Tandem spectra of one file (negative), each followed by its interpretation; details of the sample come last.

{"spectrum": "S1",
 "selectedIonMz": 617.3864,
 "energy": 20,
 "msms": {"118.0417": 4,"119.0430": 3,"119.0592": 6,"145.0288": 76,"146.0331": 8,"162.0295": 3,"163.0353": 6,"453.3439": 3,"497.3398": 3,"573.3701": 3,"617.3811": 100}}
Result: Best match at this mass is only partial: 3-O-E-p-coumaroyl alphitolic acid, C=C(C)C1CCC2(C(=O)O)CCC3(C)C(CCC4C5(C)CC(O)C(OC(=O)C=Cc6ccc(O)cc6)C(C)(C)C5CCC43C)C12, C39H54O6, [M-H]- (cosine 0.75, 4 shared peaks). No formula scored well. Retention 2.2 min.

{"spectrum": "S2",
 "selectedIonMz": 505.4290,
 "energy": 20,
 "msms": {"393.4048": 6,"393.4657": 13,"419.4402": 15,"421.3723": [11, "C27H49O3- (loss of C5H8O)"],"421.3984": 21,"433.4320": 8,"434.4389": 4,"443.4177": 3,"453.3715": [10, "C31H49O2- (loss of CH8O2)"],"461.4370": [76, "C31H57O2- (loss of CO2)"],"461.5653": 8,"462.4405": 43,"464.4184": 12,"464.4591": 5,"505.4277": [100, "C32H57O4- (precursor)"]}}
Result: Tentative composition C32H57O4-. A better scan would help confirm this. Estimated probability 0.70. Retention 3.8 min.

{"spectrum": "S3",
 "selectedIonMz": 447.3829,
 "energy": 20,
 "msms": {"321.1774": 4,"403.3966": [100, "C28H51O- (loss of CO2)"],"403.4317": 13,"404.3924": 27,"405.3688": [31, "C27H49O2- (loss of C2H2O)"],"405.4146": 7,"406.3832": 9,"447.3881": [13, "C29H51O3- (precursor)"]}}
Result: Tentative composition C29H51O3-. Estimated probability 0.63. Retention 4.8 min.
Candidates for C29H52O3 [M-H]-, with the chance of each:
  CCCCCCCCCCCCCCCCCCCCCCCCc1cc(O)cc(=O)o1 (in silico): 13%
  something else: 87%

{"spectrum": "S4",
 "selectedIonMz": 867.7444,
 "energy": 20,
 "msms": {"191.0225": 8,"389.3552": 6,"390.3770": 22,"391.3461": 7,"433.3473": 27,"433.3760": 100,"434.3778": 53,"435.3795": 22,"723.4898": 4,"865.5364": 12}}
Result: Composition C56H99O6-; not identified further. Another ion of the same compound would help confirm this. Some main peaks are unassigned, so the spectrum may be mixed. Retention 4.5 min.

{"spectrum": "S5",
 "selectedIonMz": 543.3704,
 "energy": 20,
 "msms": {"169.1577": [14, "C11H21O-"],"497.3617": [100, "C32H49O4- (loss of CH2O2)"],"498.3544": 44,"505.2472": 16}}
Result: Tentative composition C33H51O6-. Estimated probability 0.51. Retention 3.0 min.

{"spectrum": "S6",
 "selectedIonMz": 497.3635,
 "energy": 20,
 "msms": {"437.3410": [10, "C30H45O2- (loss of C2H4O2)"],"438.3438": 3,"497.3639": [100, "C32H49O4- (precursor)"]}}
Result: Tentative composition C32H49O4-. A better scan would help confirm this. Estimated probability 0.86. Retention 3.0 min.

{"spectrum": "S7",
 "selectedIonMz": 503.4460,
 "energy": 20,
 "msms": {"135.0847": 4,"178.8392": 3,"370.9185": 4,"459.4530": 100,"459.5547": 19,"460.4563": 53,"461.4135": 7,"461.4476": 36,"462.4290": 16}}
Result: Tentative composition C33H59O3-. A better scan would help confirm this. Retention 5.8 min.

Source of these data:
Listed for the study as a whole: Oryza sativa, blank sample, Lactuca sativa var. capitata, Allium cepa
Acquired on: Waters Xevo G2 Q-Tof
Run details: tissue: pericarp; organism: Actinidia deliciosa
Dataset: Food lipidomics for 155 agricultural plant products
